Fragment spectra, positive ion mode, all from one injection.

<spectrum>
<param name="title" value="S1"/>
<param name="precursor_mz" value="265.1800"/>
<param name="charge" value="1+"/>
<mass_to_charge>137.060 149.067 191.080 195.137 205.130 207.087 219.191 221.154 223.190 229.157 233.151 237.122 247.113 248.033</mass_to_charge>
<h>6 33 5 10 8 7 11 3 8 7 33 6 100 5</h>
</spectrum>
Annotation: Best ion formula, uncertain: C16H25O3+. This scan alone may not settle the call. Much of the strong signal is not assigned to this ion. tR 340 s.

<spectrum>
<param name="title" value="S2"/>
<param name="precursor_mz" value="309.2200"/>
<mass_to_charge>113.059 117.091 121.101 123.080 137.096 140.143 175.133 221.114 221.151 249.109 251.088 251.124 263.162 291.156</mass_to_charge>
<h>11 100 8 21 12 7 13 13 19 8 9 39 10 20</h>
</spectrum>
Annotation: By mass alone: 121.101 C9H13+. tR 283 s.

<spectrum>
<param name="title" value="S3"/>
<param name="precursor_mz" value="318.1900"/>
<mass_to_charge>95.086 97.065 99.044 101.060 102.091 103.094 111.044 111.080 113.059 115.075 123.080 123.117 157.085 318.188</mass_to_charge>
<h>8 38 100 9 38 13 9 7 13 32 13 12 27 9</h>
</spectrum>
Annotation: Best ion formula, uncertain: C15H28NO6+. (p = 0.50). tR 262 s.
Peak assignments: m/z 95.086 C7H11+; m/z 97.065 C6H9O+; m/z 99.044 C5H7O2+; m/z 101.060 C5H9O2+; m/z 111.044 C6H7O2+; m/z 111.080 C7H11O+; m/z 113.059 C6H9O2+; m/z 115.075 C6H11O2+; m/z 123.080 C8H11O+ loss of C7H17NO5; m/z 123.117 C9H15+ loss of C6H13NO6; m/z 157.085 C8H13O3+ loss of C7H15NO3; m/z 318.188 precursor

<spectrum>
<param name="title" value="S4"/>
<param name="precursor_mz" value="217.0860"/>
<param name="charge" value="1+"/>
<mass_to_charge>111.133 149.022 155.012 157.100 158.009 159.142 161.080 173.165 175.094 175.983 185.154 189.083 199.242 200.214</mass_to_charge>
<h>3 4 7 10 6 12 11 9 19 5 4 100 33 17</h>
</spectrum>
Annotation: The ion is C13H13O3+. This scan alone may not settle the call. Much of the strong signal is not assigned to this ion. tR 342 s.

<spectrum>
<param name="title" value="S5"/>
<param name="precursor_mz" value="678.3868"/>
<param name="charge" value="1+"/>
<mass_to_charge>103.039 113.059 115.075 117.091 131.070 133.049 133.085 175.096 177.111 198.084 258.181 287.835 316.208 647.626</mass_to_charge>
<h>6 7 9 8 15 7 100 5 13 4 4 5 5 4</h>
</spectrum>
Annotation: Likely formula C29H56O16 ([M+NH4]+, ion C29H60NO16+). (p = 0.90). tR 270 s.
Chance of each structure for C29H56O16 [M+NH4]+: C=COCCOCCOCCOCCOCCOCCOCCOCCOCCOCCOCCOCCOCCOC(=O)O (in silico): 0.07; CC(C)(C)OC(=O)COCCOCCOCCOCCOCCOCCOCCOCCOCCOCCOCCOC(=O)O (in silico): 0.05; none of these: 0.88
Peak assignments: m/z 103.039 C4H7O3+; m/z 113.059 C6H9O2+; m/z 115.075 C6H11O2+; m/z 117.091 C6H13O2+; m/z 131.070 C6H11O3+; m/z 133.049 C5H9O4+; m/z 133.085 C6H13O3+; m/z 175.096 C8H15O4+; m/z 177.111 C8H17O4+; m/z 316.208 C23H26N+

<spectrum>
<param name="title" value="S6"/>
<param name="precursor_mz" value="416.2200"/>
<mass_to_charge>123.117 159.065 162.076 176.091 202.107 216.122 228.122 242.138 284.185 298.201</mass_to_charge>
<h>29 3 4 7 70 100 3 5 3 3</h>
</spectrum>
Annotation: Candidate ion formulas, none certain: C20H35NO6P+ (score 0.24, explains 100%). By mass alone: 123.117 C9H15+. tR 226 s.

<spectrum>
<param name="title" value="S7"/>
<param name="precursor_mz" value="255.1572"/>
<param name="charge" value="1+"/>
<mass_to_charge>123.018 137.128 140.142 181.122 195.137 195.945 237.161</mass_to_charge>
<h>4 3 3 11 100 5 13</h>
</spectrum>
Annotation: Likely formula C14H22O4 ([M+H]+, ion C14H23O4+). This scan alone may not settle the call. (p = 0.81). tR 236 s.
Peak assignments: m/z 181.122 C11H17O2+ loss of C3H6O2; m/z 195.137 C12H19O2+ loss of C2H4O2

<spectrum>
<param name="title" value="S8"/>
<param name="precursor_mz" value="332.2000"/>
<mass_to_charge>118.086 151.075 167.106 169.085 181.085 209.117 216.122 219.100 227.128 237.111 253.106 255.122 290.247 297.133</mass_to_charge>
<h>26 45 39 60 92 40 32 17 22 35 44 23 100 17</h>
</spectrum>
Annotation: By mass alone: 118.086 C5H12NO2+. tR 277 s.

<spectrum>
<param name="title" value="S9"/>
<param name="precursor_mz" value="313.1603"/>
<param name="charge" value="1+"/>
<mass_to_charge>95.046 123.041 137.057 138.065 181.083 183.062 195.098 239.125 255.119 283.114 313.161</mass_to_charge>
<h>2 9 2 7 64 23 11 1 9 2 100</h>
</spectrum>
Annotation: Likely formula C14H26O6 ([M+Na]+, ion C14H26NaO6+). (p = 0.88). tR 232 s.
Peak assignments: m/z 123.041 C5H8NaO2+ loss of C9H18O4; m/z 181.083 C8H14NaO3+ loss of C6H12O3; m/z 183.062 C7H12NaO4+ loss of C7H14O2; m/z 195.098 C9H16NaO3+ loss of C5H10O3; m/z 255.119 C11H20NaO5+ loss of C3H6O; m/z 313.161 precursor

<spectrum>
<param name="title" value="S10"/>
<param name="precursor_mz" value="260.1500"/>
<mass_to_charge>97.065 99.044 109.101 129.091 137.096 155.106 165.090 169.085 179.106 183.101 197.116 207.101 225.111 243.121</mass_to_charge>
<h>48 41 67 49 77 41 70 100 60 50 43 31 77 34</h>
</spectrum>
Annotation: Candidate ion formulas, none certain: C12H22NO5+ (score 0.68, explains 100%). Under C12H22NO5+: peaks explained: 243.121 C12H19O5+, 225.111 C12H17O4+, 207.101 C12H15O3+, 197.116 C11H17O3+, 183.101 C10H15O3+, 179.106 C11H15O2+, 169.085 C9H13O3+, 165.090 C10H13O2+, 155.106 C9H15O2+, 137.096 C9H13O+, 129.091 C7H13O2+, 109.101 C8H13+, 99.044 C5H7O2+, 97.065 C6H9O+. Precursor loses C3H9NO2 to 169.085. tR 243 s.

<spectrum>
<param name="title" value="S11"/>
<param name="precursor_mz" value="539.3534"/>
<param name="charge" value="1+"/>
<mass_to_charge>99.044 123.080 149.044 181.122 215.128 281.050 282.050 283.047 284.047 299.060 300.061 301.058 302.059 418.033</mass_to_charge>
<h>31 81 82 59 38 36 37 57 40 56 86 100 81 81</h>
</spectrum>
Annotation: No confident match or formula. tR 295 s.

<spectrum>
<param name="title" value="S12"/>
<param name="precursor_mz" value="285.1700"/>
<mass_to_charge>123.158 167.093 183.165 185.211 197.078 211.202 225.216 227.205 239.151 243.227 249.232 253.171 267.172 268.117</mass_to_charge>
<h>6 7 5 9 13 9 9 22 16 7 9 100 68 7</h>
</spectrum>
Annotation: Best ion formula, uncertain: C15H25O5+. This scan alone may not settle the call. Much of the strong signal is not assigned to this ion. tR 269 s.

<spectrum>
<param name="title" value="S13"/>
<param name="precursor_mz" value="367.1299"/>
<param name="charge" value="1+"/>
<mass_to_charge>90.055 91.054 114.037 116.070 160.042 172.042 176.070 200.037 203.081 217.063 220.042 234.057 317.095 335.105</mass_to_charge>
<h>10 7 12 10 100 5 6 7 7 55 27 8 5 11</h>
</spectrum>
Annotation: Tentatively COC(=O)C(NC(=O)Cc1ccccc1)C1NC(C(=O)O)C(C)(C)S1 (C17H22N2O5S, [M+H]+). This scan alone may not settle the call. (p = 0.65). tR 223 s.
Chance of each structure for C17H22N2O5S [M+H]+: COC(=O)C(NC(=O)Cc1ccccc1)C1NC(C(=O)O)C(C)(C)S1: 0.65; none of these: 0.35
Peak assignments: m/z 90.055 C3H8NO2+; m/z 91.054 C7H7+; m/z 114.037 C5H8NS+; m/z 116.070 C5H10NO2+; m/z 160.042 C6H10NO2S+; m/z 172.042 C7H10NO2S+ loss of C10H13NO3; m/z 176.070 C10H10NO2+ loss of C7H13NO3S; m/z 200.037 C8H10NO3S+ loss of C9H13NO2; m/z 203.081 C11H11N2O2+ loss of C6H12O3S; m/z 220.042 C11H10NO2S+ loss of C6H13NO3; m/z 234.057 C12H12NO2S+ loss of C5H11NO3; m/z 317.095 C16H17N2O3S+ loss of CH6O2; m/z 335.105 C16H19N2O4S+ loss of CH4O

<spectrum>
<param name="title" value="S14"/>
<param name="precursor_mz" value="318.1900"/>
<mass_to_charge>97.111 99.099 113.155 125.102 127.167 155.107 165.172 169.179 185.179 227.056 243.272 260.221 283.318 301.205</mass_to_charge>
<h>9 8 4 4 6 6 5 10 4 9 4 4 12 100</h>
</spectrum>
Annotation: The ion is C15H28NO6+. This scan alone may not settle the call. Much of the strong signal is not assigned to this ion. tR 329 s.

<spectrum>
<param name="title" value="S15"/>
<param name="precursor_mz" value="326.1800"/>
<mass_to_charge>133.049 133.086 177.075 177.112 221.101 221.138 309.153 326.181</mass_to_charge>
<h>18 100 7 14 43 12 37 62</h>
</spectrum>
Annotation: Tentatively 1,3,6,9,12,15,18-heptaoxacycloicosan-2-one, O=C1OCCOCCOCCOCCOCCOCCO1 (C13H24O8, [M+NH4]+). (p = 0.70). tR 236 s.
Chance of each structure for C13H24O8 [M+NH4]+: 1,3,6,9,12,15,18-heptaoxacycloicosan-2-one, O=C1OCCOCCOCCOCCOCCOCCO1: 0.70; 1,4,7,10,13,16-hexaoxacyclooctadecane-2-carboxylic acid, O=C(O)C1COCCOCCOCCOCCOCCO1: 0.05; none of these: 0.25
Peak assignments: m/z 133.049 C5H9O4+ loss of C8H19NO4; m/z 133.086 C6H13O3+ loss of C7H15NO5; m/z 177.075 C7H13O5+ loss of C6H15NO3; m/z 177.112 C8H17O4+ loss of C5H11NO4; m/z 221.101 C9H17O6+ loss of C4H11NO2; m/z 221.138 C10H21O5+ loss of C3H7NO3; m/z 309.153 C13H25O8+ loss of NH3; m/z 326.181 precursor

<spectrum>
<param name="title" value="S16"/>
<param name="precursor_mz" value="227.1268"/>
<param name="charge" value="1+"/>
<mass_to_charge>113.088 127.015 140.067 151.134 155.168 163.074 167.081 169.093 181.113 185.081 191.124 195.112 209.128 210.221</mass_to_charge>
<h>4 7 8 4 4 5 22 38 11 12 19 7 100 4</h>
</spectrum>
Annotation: The ion is C12H19O4+. This scan alone may not settle the call. Much of the strong signal is not assigned to this ion. tR 288 s.

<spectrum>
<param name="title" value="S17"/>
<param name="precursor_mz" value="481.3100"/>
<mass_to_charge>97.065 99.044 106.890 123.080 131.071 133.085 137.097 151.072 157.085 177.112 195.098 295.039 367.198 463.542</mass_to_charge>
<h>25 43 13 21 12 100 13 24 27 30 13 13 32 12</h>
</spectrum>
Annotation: By mass alone: 137.097 C9H13O+. tR 245 s.

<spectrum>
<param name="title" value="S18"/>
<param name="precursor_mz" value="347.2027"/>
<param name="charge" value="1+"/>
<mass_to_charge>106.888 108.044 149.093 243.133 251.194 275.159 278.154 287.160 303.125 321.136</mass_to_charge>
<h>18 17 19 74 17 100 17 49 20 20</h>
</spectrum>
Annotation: Unassigned. tR 288 s.

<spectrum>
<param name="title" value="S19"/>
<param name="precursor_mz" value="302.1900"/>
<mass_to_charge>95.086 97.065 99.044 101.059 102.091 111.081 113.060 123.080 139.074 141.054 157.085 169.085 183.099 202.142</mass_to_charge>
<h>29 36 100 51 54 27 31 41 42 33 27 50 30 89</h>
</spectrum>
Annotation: Candidate ion formulas, none certain: C15H29NO3P+ (score 0.10, explains 92%). By mass alone: 95.086 C7H11+. tR 273 s.

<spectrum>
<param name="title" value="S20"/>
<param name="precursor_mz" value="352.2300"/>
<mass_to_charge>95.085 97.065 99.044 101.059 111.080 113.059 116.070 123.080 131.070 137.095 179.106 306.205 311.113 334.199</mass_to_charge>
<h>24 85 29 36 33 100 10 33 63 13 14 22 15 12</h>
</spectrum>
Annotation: Candidate ion formulas, none certain: C16H34NO7+ (score 0.26, explains 87%). By mass alone: 116.070 C5H10NO2+, 95.085 C7H11+. tR 257 s.

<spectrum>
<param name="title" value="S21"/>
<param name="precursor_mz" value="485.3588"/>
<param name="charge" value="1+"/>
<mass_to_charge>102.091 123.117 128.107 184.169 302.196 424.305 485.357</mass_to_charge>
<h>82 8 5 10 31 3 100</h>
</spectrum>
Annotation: [M+H]+ of C26H48N2O6, probably CC1(C)CC(OC(=O)CCC(=O)OC2CC(C)(C)N(CCO)C(C)(C)C2)CC(C)(C)N1CCO. Class: Piperidines. (p = 0.71). tR 323 s.
Chance of each structure for C26H48N2O6 [M+H]+: CC1(C)CC(OC(=O)CCC(=O)OC2CC(C)(C)N(CCO)C(C)(C)C2)CC(C)(C)N1CCO: 0.71; CCON1C(C)(C)CC(OC(=O)CCC(=O)OC2CC(C)(C)N(OCC)C(C)(C)C2)CC1(C)C: 0.04; none of these: 0.25
Peak assignments: m/z 102.091 C5H12NO+; m/z 123.117 C9H15+; m/z 128.107 C7H14NO+; m/z 184.169 C11H22NO+ (*C1CC(C)(C)N(CCO)C(C)(C)C1); m/z 302.196 C15H28NO5+ (*OC(=O)CCC(=O)OC1CC(C)(C)N(CCO)C(C)(C)C1); m/z 485.357 precursor

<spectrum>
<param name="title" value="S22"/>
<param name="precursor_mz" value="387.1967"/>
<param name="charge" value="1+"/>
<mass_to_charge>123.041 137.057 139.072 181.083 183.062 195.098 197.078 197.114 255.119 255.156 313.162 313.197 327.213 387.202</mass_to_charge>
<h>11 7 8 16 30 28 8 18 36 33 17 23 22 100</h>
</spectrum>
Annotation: Likely formula C17H32O8 ([M+Na]+, ion C17H32NaO8+). (p = 0.83). tR 289 s.
Peak assignments: m/z 123.041 C5H8NaO2+; m/z 137.057 C6H10NaO2+; m/z 139.072 C6H12NaO2+; m/z 181.083 C8H14NaO3+; m/z 183.062 C7H12NaO4+; m/z 195.098 C9H16NaO3+ loss of C8H16O5; m/z 197.078 C8H14NaO4+ loss of C9H18O4; m/z 197.114 C9H18NaO3+ loss of C8H14O5; m/z 255.119 C11H20NaO5+ loss of C6H12O3; m/z 255.156 C12H24NaO4+ loss of C5H8O4; m/z 313.197 C15H30NaO5+ loss of C2H2O3; m/z 387.202 precursor

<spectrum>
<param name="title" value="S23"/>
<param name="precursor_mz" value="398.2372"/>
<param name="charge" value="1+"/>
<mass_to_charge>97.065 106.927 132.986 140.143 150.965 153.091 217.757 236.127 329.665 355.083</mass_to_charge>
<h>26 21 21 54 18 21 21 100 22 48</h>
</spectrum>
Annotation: Best ion formula, uncertain: C17H36NO9+. This ion alone may not settle the call. (p = 0.69). tR 261 s.
Peak assignments: m/z 97.065 C6H9O+; m/z 153.091 C9H13O2+

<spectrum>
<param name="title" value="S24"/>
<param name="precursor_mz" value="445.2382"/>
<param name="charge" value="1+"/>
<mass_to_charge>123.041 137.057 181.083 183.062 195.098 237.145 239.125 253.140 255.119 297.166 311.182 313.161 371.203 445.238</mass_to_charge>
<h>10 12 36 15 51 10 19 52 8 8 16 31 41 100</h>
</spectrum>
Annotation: Best ion formula, uncertain: C20H38NaO9+. (p = 0.69). tR 265 s.
Peak assignments: m/z 123.041 C5H8NaO2+; m/z 137.057 C6H10NaO2+; m/z 181.083 C8H14NaO3+; m/z 183.062 C7H12NaO4+; m/z 195.098 C9H16NaO3+; m/z 237.145 C12H22NaO3+; m/z 239.125 C11H20NaO4+; m/z 253.140 C12H22NaO4+ loss of C8H16O5; m/z 255.119 C11H20NaO5+ loss of C9H18O4; m/z 297.166 C14H26NaO5+ loss of C6H12O4; m/z 313.161 C14H26NaO6+ loss of C6H12O3; m/z 445.238 precursor

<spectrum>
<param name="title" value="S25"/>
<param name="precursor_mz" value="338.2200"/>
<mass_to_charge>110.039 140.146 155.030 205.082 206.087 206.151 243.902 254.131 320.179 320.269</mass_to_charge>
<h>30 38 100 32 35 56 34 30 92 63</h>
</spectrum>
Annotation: Best ion formula, uncertain: C15H32NO7+. This ion alone may not settle the call. tR 271 s.

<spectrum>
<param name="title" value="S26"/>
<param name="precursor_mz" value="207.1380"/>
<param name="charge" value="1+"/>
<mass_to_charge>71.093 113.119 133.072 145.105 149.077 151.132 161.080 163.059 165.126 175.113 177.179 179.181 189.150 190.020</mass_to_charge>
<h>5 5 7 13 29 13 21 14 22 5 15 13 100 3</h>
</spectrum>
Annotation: The ion is C13H19O2+. This scan alone may not settle the call. Much of the strong signal is not assigned to this ion. tR 335 s.

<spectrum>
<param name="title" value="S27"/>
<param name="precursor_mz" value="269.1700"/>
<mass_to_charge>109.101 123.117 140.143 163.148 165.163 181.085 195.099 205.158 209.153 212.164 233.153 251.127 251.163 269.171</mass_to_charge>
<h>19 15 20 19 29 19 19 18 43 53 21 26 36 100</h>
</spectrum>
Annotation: By mass alone: 165.163 C12H21+, 163.148 C12H19+, 140.143 C9H18N+, 123.117 C9H15+, 109.101 C8H13+. tR 280 s.

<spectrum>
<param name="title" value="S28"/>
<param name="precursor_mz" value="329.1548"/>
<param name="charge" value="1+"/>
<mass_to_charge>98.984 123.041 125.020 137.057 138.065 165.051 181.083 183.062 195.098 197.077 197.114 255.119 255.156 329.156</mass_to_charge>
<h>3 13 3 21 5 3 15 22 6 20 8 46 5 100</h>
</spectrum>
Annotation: Candidate ion formulas, none certain: C14H26NaO7+ (score 0.08, explains 100%). Precursor loses C5H8O4 to 197.114. tR 254 s.

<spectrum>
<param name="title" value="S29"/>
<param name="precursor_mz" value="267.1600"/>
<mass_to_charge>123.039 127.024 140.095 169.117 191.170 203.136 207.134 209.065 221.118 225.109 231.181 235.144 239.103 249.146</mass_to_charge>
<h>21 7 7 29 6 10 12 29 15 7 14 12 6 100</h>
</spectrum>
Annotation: The ion is C15H23O4+. This scan alone may not settle the call. Much of the strong signal is not assigned to this ion. tR 309 s.

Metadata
Source: Homo sapiens
Instrument: LTQ Orbitrap Velos
This injection: material: primary lung fibroblasts; treatment: icMERS-CoV infection; method: lipidomics LC-MS/MS, HSST3 column, positive mode; time: 36 h
Data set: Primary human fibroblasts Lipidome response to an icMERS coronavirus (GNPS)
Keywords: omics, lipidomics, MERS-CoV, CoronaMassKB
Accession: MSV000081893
